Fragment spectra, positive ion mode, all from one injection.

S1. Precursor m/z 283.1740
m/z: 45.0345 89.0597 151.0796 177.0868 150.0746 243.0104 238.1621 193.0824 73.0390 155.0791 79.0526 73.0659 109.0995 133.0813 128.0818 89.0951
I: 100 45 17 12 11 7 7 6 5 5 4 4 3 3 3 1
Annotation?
Ion formula probably C12H27O7+. The call may need more than this one scan. tR 17.3 min.

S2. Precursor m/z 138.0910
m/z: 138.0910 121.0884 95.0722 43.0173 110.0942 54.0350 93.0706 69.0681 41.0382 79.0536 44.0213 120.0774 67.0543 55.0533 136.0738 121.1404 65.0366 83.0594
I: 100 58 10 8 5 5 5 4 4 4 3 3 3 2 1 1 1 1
ann: [C8H12NO+ precursor] [C8H11N+•] - [C2H3O+ (loss of C6H9N)] - - [C7H9+ (loss of CH3NO)] - [C3H5+ (loss of C5H7NO)] [C6H7+ (loss of C2H5NO)] - - [C5H7+ (loss of C3H5NO)] - - - - -
Which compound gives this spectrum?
Likely formula C8H11NO ([M+H]+, ion C8H12NO+). (p = 0.73). tR 17.8 min.
Possible structures (probability): 0.25 2,4,6-Trimethylpyridine 1-oxide, Cc1cc(C)[n+]([O-])c(C)c1 as [M+H]+; 0.13 1-hydroxy-2,4,5-trimethylpyridin-1-ium, Cc1cc(C)[n+](O)cc1C as [M]+; 0.09 1-hydroxy-2,3,6-trimethylpyridin-1-ium, Cc1ccc(C)[n+](O)c1C as [M]+; 0.07 1-hydroxy-2,3,4-trimethylpyridin-1-ium, Cc1cc[n+](O)c(C)c1C as [M]+; 0.04 2,3,5-trimethyl-1-oxidopyridin-1-ium, Cc1cc(C)c(C)[n+]([O-])c1 as [M+H]+; 0.42 none of these

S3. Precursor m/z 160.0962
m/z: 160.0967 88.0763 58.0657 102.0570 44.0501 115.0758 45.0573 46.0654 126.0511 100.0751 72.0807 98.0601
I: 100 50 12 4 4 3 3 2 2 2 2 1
ann: [C7H14NO3+ precursor] [C4H10NO+ (loss of C3H4O2)] [C3H8N+] - [C2H6N+] [C6H11O2+ (loss of CH3NO)] - [C2H8N+] - [C5H10NO+ (loss of C2H4O2)] [C4H10N+ (loss of C3H4O3)] -
What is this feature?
Likely Betonicine, C[N+]1(C)CC(O)CC1C(=O)[O-] or a close isomer (C7H13NO3, [M+H]+). (p = 0.83). tR 16.9 min.
Possible structures (probability): 0.42 Betonicine, C[N+]1(C)CC(O)CC1C(=O)[O-] as [M+H]+; 0.05 4-methyl-1,4-oxazepane-6-carboxylic acid, CN1CCOCC(C(=O)O)C1 as [M+H]+; 0.04 4-hydroxy-1,1-dimethyl-3-pyrrolidin-1-iumcarboxylic acid, C[N+]1(C)CC(O)C(C(=O)O)C1 as [M]+; 0.49 none of these

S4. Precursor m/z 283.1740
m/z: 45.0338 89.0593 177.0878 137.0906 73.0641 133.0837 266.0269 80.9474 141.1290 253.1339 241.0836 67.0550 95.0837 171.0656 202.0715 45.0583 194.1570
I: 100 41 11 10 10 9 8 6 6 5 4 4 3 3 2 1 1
ann: [C2H5O+] [C4H9O2+] - - [C4H9O+] - - - - - - - - - - - -
Best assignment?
Ion formula probably C12H27O7+. The call may need more than this one scan. (p = 0.68). tR 16.7 min.
Possible structures for C12H26O7 [M+H]+ (probability): 0.46 Hexaethylene glycol, OCCOCCOCCOCCOCCOCCO; 0.08 COCCOCCOCCOCCOCCOCO; 0.46 none of these

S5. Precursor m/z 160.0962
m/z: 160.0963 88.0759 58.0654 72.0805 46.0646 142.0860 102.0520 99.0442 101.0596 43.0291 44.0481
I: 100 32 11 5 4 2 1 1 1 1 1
ann: [C7H14NO3+ precursor] [C4H10NO+ (loss of C3H4O2)] [C3H8N+] [C4H10N+ (loss of C3H4O3)] [C2H8N+] [C7H12NO2+ (loss of H2O)] - [C5H7O2+ (loss of C2H7NO)] [C5H9O2+ (loss of C2H5NO)] - -
Annotation?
Tentatively Betonicine, C[N+]1(C)CC(O)CC1C(=O)[O-] (C7H13NO3, [M+H]+). (p = 0.55). tR 16.4 min.
Possible structures (probability): 0.55 Betonicine, C[N+]1(C)CC(O)CC1C(=O)[O-] as [M+H]+; 0.05 4-methyl-1,4-oxazepane-6-carboxylic acid, CN1CCOCC(C(=O)O)C1 as [M+H]+; 0.04 4-hydroxy-1,1-dimethyl-3-pyrrolidin-1-iumcarboxylic acid, C[N+]1(C)CC(O)C(C(=O)O)C1 as [M]+; 0.36 none of these

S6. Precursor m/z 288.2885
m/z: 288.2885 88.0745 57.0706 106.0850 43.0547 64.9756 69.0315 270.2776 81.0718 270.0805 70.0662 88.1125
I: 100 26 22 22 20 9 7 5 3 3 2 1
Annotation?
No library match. No formula scored well. Precursor loses H2O to 270.2776. Fragments with one fitting formula: 57.0706 C4H9+, 43.0547 C3H7+. tR 16.6 min.

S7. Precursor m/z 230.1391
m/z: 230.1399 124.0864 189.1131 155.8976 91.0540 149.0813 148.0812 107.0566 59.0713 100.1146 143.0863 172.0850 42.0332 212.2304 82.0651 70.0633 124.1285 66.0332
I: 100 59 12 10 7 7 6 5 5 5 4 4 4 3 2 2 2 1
ann: [C12H16N5+ precursor] [C6H10N3+] [C10H13N4+ (loss of C2H3N)] - [C7H7+] [C7H9N4+ (loss of C5H7N)] - - - - - - [C2H4N+] - - - - -
Best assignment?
Ion formula probably C12H16N5+. The call may need more than this one scan. (p = 0.79). tR 16.5 min.

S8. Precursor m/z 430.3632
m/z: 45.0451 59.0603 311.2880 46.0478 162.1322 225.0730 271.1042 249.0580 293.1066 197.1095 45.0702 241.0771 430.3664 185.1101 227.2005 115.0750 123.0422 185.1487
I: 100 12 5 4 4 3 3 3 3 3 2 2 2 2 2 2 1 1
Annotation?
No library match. Candidate ion formulas, none certain: C23H48N3O4+ (score 0.30, explains 55%). Fragments with one fitting formula: 59.0603 C2H7N2+. tR 17.3 min.

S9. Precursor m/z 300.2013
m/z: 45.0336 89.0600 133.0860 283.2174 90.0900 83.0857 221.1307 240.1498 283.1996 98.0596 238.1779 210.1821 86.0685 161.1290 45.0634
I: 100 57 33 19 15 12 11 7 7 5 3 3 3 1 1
ann: [C2H5O+] [C4H9O2+ from *CCOCCO] [C6H13O3+ from *CCOCCOCCO] - - [C6H11+] - - - - - - - - -
Which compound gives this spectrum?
Likely Hexaethylene glycol, OCCOCCOCCOCCOCCOCCO (C12H26O7, [M+NH4]+). (p = 0.87). tR 17.4 min.
Possible structures for C12H26O7 [M+NH4]+ (probability): 0.87 Hexaethylene glycol, OCCOCCOCCOCCOCCOCCO; 0.13 none of these

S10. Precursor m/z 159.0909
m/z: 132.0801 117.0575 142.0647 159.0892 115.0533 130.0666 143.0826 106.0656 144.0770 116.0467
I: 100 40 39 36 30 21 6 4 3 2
ann: [C9H10N+ (loss of HCN)] [C8H7N+•] [C10H8N+ (loss of NH3)] - [C9H7+ (loss of CH4N2)] - - - - -
Annotation?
Likely formula C10H10N2 ([M+H]+, ion C10H11N2+). (p = 0.80). tR 17.2 min.

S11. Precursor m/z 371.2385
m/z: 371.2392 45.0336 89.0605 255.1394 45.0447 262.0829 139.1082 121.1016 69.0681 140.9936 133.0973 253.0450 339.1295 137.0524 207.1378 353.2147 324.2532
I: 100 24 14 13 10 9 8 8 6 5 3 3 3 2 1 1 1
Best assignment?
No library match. No formula scored well. Fragments with one fitting formula: 121.1016 C9H13+, 89.0605 C4H9O2+, 45.0336 C2H5O+. Often a marker: 89.0605 (polyethylene glycol unit); isomers are possible. tR 16.9 min.

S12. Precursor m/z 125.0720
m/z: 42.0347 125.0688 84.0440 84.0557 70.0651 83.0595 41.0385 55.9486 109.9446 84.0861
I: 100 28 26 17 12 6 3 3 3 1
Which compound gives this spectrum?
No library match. No formula scored well. Fragments with one fitting formula: 84.0440 C4H6NO+, 83.0595 C4H7N2+, 70.0651 C4H8N+, 42.0347 C2H4N+. Often a marker: 84.0440 (glutamate or glutamine fragment); isomers are possible. tR 16.6 min.

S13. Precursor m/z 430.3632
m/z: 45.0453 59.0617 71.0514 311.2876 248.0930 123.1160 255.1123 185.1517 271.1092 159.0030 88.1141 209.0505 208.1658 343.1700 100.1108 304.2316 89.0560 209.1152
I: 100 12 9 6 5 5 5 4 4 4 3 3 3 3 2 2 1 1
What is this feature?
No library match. Candidate ion formulas, none certain: C23H48N3O4+ (score 0.08, explains 39%). tR 16.8 min.

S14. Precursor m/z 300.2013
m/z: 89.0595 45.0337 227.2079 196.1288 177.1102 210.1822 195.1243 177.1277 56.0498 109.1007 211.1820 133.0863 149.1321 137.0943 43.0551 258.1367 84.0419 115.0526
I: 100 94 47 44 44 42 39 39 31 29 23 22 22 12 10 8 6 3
ann: [C4H9O2+] [C2H5O+] - - - - [C11H17NO2+•] - - [C8H13+] - [C6H13O3+] [C11H17+] - [C3H7+] - - -
Identity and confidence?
Ion formula probably C12H30NO7+. A better scan would help confirm this. (p = 0.89). tR 18.3 min.

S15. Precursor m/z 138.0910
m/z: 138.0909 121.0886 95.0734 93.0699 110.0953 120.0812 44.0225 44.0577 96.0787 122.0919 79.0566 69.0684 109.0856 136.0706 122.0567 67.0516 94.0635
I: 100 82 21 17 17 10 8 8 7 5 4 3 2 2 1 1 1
ann: [C8H12NO+ precursor] [C8H11N+•] - [C7H9+ (loss of CH3NO)] [C7H12N+ (loss of CO)] [C8H10N+ (loss of H2O)] - - - - - - - - - - -
Best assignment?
Likely formula C8H11NO ([M+H]+, ion C8H12NO+). (p = 0.73). tR 16.7 min.
Possible structures (probability): 0.25 2,4,6-Trimethylpyridine 1-oxide, Cc1cc(C)[n+]([O-])c(C)c1 as [M+H]+; 0.13 1-hydroxy-2,4,5-trimethylpyridin-1-ium, Cc1cc(C)[n+](O)cc1C as [M]+; 0.09 1-hydroxy-2,3,6-trimethylpyridin-1-ium, Cc1ccc(C)[n+](O)c1C as [M]+; 0.07 1-hydroxy-2,3,4-trimethylpyridin-1-ium, Cc1cc[n+](O)c(C)c1C as [M]+; 0.04 2,3,5-trimethyl-1-oxidopyridin-1-ium, Cc1cc(C)c(C)[n+]([O-])c1 as [M+H]+; 0.42 none of these

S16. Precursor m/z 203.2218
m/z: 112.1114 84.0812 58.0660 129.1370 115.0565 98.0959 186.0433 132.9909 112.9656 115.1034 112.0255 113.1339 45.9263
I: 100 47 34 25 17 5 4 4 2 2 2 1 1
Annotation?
Ion formula probably C10H27N4+. The call may need more than this one scan. Much of the strong signal is not assigned to this ion. tR 16.5 min.

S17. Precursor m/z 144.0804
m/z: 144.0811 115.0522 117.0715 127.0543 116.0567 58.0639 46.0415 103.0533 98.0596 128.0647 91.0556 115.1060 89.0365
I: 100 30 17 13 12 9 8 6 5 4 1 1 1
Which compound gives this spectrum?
Ion formula C10H10N+; adduct and structure open. May be an in-source fragment. tR 17.3 min.

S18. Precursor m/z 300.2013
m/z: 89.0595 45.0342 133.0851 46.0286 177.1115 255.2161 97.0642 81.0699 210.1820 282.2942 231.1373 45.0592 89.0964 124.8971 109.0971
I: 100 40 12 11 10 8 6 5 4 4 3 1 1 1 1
ann: [C4H9O2+ from *CCOCCO] [C2H5O+] [C6H13O3+ from *CCOCCOCCO] - - - [C6H9O+] [C6H9+] - - - - - - -
Best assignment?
Likely Hexaethylene glycol, OCCOCCOCCOCCOCCOCCO (C12H26O7, [M+NH4]+). (p = 0.89). tR 16.4 min.
Possible structures for C12H26O7 [M+NH4]+ (probability): 0.89 Hexaethylene glycol, OCCOCCOCCOCCOCCOCCO; 0.11 none of these

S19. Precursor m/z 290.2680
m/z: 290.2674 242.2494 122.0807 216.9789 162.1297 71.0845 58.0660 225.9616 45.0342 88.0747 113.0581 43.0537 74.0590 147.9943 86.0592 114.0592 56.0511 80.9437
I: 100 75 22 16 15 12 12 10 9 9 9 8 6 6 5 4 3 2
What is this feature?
Ion formula C16H36NO3+; adduct and structure open. A better scan would help confirm this. tR 18.5 min.

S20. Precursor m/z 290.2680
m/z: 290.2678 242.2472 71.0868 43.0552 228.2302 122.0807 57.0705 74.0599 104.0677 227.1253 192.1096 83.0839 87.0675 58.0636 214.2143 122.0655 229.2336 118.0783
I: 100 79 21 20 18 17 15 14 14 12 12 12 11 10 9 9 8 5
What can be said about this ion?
Ion formula C16H36NO3+; adduct and structure open. A better scan would help confirm this. tR 17.4 min.

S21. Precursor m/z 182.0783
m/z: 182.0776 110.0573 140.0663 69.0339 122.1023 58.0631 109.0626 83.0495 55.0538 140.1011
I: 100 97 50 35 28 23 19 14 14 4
ann: [C7H13NNaO3+ precursor] [C4H9NNaO+ (loss of C3H4O2)] - [C4H5O+] - - [C5H10NaO+ (loss of C2H3NO2)] [C5H7O+ (loss of C2H6NNaO2)] [C4H7+] -
Which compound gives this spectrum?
Likely formula C7H13NO3 ([M+Na]+, ion C7H13NNaO3+). (p = 0.81). tR 16.6 min.

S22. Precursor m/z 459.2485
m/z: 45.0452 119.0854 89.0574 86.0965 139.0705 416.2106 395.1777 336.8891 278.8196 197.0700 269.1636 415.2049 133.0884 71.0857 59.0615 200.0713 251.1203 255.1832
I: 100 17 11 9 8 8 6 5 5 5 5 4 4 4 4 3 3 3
ann: - [C9H11+] - [C5H12N+] - - - - - [C12H9N2O+] [C17H21N2O+] - - - - - - -
Best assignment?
Ion formula probably C26H31N6O2+. The call may need more than this one scan. (p = 0.66). tR 18.4 min.

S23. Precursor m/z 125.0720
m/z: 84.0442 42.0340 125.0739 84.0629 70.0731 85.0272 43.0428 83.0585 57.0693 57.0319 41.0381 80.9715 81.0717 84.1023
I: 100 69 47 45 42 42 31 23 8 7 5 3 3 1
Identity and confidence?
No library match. No formula scored well. Fragments with one fitting formula: 84.0442 C4H6NO+, 57.0693 C4H9+, 42.0340 C2H4N+. Often a marker: 84.0442 (glutamate or glutamine fragment); isomers are possible. tR 18.0 min.

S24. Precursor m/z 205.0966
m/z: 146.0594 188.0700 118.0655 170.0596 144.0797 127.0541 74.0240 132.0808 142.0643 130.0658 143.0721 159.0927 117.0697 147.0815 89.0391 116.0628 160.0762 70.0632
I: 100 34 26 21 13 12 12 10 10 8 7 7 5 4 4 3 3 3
ann: [C9H8NO+ (loss of C2H5NO)] [C11H10NO2+ (loss of NH3)] [C8H8N+ (loss of C3H5NO2)] [C11H8NO+ (loss of H2O + NH3)] [C10H10N+ (loss of CH3NO2)] [C10H7+ (loss of CH6N2O2)] [C2H4NO2+] [C9H10N+ (loss of C2H3NO2)] [C10H8N+ (loss of CH5NO2)] [C9H8N+ (loss of C2H5NO2)] - - [C9H9+ (loss of C2H4N2O2)] - - - - -
Annotation?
Likely formula C11H12N2O2 ([M+H]+, ion C11H13N2O2+). (p = 0.95). tR 17.2 min.
Possible structures for C11H12N2O2 [M+H]+ (probability): 0.30 Tryptophan, NC(Cc1c[nH]c2ccccc12)C(=O)O; 0.70 none of these

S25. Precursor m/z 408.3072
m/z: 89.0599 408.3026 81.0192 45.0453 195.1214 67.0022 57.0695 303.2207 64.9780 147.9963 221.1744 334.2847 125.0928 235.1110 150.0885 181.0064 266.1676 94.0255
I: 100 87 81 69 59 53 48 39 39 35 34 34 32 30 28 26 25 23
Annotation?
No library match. No formula scored well. Fragments with one fitting formula: 89.0599 C4H9O2+, 57.0695 C4H9+. Often a marker: 89.0599 (polyethylene glycol unit); isomers are possible. tR 16.7 min.

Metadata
Sample origin: Homo sapiens
Mass spectrometer: 6545 Q-TOF LC/MS
Dataset: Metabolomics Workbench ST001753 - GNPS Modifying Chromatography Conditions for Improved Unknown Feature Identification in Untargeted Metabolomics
Tags: GNPS
